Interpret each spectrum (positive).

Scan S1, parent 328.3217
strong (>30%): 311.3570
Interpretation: The ion is C20H42NO2+. This scan alone may not settle the call. Some main peaks are unassigned, so the spectrum may be mixed. RT 639 s.

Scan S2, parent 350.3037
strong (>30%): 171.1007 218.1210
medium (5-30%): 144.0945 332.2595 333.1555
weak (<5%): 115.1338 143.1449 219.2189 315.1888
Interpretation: The ion is C20H41NNaO2+. This ion alone may not settle the call. RT 654 s.

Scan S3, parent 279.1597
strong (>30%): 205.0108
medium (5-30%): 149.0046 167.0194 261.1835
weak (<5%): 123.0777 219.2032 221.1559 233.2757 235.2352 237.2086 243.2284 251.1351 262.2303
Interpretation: The ion is C16H23O4+. This scan alone may not settle the call. Some main peaks are unassigned, so the spectrum may be mixed. RT 657 s.

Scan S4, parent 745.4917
strong (>30%): 219.1600 [C11H23O4+] 728.3362
medium (5-30%): 203.1151 [C7H15N4O3+] 672.3215 745.4996 [precursor]
weak (<5%): 504.0327 560.3779 616.2894 671.1697 685.4683 687.4091 689.3533 726.9775
Interpretation: Tentatively CC(C)(C)c1cc(O)ccc1Cn1c(=O)n(Cc2cc(C(C)(C)C)c(O)c(C(C)(C)C)c2)c(=O)n(Cc2cc(C(C)(C)C)c(O)c(C(C)(C)C)c2)c1=O or a related isomer (C44H61N3O6, [M+NH4]+). This ion alone may not settle the call. Estimated probability 0.50. RT 661 s.

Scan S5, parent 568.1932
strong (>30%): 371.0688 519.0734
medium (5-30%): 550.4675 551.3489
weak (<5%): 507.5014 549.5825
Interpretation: Reads as siloxane background ion. This scan alone may not settle the call. Estimated probability 0.93. RT 664 s.

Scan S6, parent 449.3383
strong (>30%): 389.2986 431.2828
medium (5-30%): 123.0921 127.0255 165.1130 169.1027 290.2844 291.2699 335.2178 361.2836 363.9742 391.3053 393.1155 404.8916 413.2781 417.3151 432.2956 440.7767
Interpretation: Ion formula probably C26H45N2O4+. This scan alone may not settle the call. RT 669 s.

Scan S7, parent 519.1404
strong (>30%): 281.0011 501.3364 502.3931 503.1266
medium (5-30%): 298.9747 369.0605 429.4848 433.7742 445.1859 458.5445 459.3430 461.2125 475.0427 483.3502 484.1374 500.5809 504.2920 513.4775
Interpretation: Reads as siloxane background ion. This scan alone may not settle the call. Estimated probability 0.93. RT 669 s.

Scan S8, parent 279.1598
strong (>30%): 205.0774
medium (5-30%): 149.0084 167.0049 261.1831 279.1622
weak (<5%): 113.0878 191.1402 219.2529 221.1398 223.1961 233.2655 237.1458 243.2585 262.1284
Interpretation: The ion is C16H23O4+. This scan alone may not settle the call. Some main peaks are unassigned, so the spectrum may be mixed. RT 680 s.

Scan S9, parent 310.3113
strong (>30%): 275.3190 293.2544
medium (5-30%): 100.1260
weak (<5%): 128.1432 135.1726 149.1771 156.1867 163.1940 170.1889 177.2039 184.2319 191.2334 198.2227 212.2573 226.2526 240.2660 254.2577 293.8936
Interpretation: Ion formula probably C20H40NO+. Some main peaks are unassigned, so the spectrum may be mixed. RT 681 s.

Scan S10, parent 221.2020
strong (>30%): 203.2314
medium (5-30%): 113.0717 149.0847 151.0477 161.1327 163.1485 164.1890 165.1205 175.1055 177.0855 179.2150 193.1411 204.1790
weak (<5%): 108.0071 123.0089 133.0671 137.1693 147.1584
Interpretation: Low-mass fragments fit 163.1485 C12H19+, 161.1327 C12H17+. No confident formula. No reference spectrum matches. RT 693 s.

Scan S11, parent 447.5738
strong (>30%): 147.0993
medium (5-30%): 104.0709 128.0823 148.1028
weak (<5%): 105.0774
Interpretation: Low-mass fragments fit 128.0823 C5H10N3O+, 104.0709 C4H10NO2+. No confident formula. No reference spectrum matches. RT 697 s.

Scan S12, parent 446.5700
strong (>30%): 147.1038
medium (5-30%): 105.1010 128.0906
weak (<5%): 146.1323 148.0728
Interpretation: Reads as siloxane background ion. This scan alone may not settle the call. Estimated probability 0.93. RT 698 s.

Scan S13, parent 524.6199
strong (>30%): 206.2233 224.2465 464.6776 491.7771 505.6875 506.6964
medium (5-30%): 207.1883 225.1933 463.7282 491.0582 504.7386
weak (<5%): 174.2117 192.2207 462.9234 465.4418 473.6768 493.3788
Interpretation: Reads as inorganic or metal-containing ion. This scan alone may not settle the call. Estimated probability 0.77. RT 700 s.

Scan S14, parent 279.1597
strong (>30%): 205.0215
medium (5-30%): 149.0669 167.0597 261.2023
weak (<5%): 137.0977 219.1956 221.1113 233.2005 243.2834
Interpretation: The ion is C16H23O4+. This scan alone may not settle the call. Some main peaks are unassigned, so the spectrum may be mixed. RT 702 s.

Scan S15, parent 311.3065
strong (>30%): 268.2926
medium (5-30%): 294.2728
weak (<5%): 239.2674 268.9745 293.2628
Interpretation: Ion formula probably C19H39N2O+. Some main peaks are unassigned, so the spectrum may be mixed. RT 710 s.

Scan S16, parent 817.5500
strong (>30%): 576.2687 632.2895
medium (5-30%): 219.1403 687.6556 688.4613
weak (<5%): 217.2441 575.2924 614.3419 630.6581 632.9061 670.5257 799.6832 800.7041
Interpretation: Ion formula probably C48H73N4O7+. This scan alone may not settle the call. Some main peaks are unassigned, so the spectrum may be mixed. RT 717 s.

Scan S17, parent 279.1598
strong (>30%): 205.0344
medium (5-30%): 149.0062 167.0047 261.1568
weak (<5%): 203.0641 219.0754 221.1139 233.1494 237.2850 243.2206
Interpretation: The ion is C16H23O4+. This scan alone may not settle the call. Some main peaks are unassigned, so the spectrum may be mixed. RT 742 s.

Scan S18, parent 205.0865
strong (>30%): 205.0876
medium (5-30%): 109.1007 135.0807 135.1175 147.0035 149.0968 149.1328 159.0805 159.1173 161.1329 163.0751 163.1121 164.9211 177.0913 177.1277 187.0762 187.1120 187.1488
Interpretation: Ion formula probably C12H13O3+. This scan alone may not settle the call. RT 760 s.

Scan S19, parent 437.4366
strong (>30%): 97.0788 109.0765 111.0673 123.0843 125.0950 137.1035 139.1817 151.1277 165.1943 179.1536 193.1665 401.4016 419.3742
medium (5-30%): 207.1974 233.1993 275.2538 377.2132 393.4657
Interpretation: The ion is C29H57O2+. This scan alone may not settle the call. Some main peaks are unassigned, so the spectrum may be mixed. RT 765 s.

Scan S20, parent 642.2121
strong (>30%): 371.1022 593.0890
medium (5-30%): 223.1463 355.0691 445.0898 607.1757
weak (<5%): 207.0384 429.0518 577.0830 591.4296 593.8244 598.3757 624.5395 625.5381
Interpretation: Reads as siloxane background ion. This scan alone may not settle the call. Estimated probability 0.93. RT 778 s.

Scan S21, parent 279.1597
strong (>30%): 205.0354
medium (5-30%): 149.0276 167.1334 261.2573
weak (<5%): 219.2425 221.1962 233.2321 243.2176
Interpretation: The ion is C16H23O4+. This scan alone may not settle the call. Some main peaks are unassigned, so the spectrum may be mixed. RT 784 s.

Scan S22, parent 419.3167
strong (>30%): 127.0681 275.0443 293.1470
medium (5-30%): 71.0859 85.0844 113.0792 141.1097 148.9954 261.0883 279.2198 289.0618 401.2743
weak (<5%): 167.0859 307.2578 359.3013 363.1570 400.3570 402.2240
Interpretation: The ion is C26H43O4+. This scan alone may not settle the call. Some main peaks are unassigned, so the spectrum may be mixed. RT 789 s.

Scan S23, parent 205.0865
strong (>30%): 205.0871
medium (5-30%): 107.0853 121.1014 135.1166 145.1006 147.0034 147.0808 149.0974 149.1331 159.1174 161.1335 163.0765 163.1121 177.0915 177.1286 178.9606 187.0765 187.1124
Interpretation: Ion formula probably C12H13O3+. This scan alone may not settle the call. RT 790 s.

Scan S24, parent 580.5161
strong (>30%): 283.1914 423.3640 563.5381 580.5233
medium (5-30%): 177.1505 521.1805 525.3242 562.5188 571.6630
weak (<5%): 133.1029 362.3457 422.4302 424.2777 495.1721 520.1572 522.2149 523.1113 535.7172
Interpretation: Ion formula probably C32H70NO7+. This scan alone may not settle the call. RT 797 s.

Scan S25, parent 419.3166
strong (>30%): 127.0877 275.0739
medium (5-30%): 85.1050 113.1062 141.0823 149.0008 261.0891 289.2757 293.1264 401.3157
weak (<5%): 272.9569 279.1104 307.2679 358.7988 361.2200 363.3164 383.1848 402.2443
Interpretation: The ion is C26H43O4+. This scan alone may not settle the call. Some main peaks are unassigned, so the spectrum may be mixed. RT 812 s.

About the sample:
Instrument: LTQ Velos ETD
Method: LC-MS/MS lipidomics, positive mode
Run type: pooled QC
Project: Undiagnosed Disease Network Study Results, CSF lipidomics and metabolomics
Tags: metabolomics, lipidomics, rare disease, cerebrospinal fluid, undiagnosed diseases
